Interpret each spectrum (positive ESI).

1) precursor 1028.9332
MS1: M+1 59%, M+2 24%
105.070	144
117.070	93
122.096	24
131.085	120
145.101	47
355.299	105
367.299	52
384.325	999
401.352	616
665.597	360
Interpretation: By mass alone: 131.085 C10H11+, 117.070 C9H9+, 105.070 C8H9+. Observed at 24.8 min.

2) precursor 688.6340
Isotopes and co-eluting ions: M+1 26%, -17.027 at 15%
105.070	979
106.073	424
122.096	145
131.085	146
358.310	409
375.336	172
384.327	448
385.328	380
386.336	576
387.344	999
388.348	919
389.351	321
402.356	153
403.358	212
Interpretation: By mass alone: 131.085 C10H11+, 122.096 C8H12N+, 105.070 C8H9+. Observed at 24.4 min.

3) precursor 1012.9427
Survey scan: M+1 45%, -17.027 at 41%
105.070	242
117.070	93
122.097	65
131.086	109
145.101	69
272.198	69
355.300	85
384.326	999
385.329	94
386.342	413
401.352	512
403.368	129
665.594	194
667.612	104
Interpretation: By mass alone: 145.101 C11H13+, 131.086 C10H11+, 122.097 C8H12N+, 117.070 C9H9+, 105.070 C8H9+. Observed at 24.5 min.

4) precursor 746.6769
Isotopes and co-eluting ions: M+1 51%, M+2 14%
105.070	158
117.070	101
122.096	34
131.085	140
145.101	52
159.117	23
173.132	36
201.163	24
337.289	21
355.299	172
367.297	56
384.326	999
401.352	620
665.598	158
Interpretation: Ranked ion formulas (unconfirmed): C46H88N3O4+ 0.26. By mass alone: 145.101 C11H13+, 131.085 C10H11+, 117.070 C9H9+, 105.070 C8H9+. Observed at 24.7 min.

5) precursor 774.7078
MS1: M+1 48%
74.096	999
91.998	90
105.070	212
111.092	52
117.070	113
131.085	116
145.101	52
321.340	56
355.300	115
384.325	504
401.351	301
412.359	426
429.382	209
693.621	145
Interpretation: By mass alone: 145.101 C11H13+, 131.085 C10H11+, 117.070 C9H9+, 111.092 C6H11N2+, 105.070 C8H9+, 74.096 C4H12N+. Observed at 24.7 min.

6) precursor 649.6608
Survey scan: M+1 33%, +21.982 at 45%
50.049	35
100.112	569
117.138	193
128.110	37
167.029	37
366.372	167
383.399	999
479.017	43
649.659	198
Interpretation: [M+H]+ of C42H84N2O2; a weak lead is N-[6-(octadecanoylamino)hexyl]octadecanamide, CCCCCCCCCCCCCCCCCC(=O)NCCCCCCNC(=O)CCCCCCCCCCCCCCCCC or something close to it. Likely class: Fatty Acyls. Observed at 24.7 min.
Peak formulas, by exact mass: m/z 100.112 C6H14N+ | m/z 117.138 C6H17N2+ | m/z 366.372 C24H48NO+ | m/z 383.399 C24H51N2O+ | m/z 649.659 precursor
Ranked candidates for C42H84N2O2 [M+H]+: N-[6-(octadecanoylamino)hexyl]octadecanamide, CCCCCCCCCCCCCCCCCC(=O)NCCCCCCNC(=O)CCCCCCCCCCCCCCCCC: 37% | none of these: 63%

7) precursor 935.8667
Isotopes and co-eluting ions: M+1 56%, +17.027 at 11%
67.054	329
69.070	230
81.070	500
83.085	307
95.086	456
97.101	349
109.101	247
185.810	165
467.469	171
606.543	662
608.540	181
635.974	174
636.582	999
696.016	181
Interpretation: By mass alone: 109.101 C8H13+, 97.101 C7H13+, 95.086 C7H11+, 83.085 C6H11+, 81.070 C6H9+, 69.070 C5H9+, 67.054 C5H7+. Observed at 24.7 min.

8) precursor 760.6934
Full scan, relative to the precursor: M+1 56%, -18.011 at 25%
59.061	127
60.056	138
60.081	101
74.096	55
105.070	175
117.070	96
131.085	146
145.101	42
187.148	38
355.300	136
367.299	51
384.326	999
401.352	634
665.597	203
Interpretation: By mass alone: 131.085 C10H11+, 117.070 C9H9+, 105.070 C8H9+, 74.096 C4H12N+, 60.081 C3H10N+, 59.061 C2H7N2+. Observed at 24.5 min.

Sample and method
Species: Homo sapiens
Acquired on: Thermo Q Exactive Orbitrap
Preparation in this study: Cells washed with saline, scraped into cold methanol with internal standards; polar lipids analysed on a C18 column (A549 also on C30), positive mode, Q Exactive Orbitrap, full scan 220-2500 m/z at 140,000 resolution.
Sample metadata: strain: A549; time: 24 hours; genotype: wild type; method: reversed phase C30, positive mode; material: lung cancer cells
Project: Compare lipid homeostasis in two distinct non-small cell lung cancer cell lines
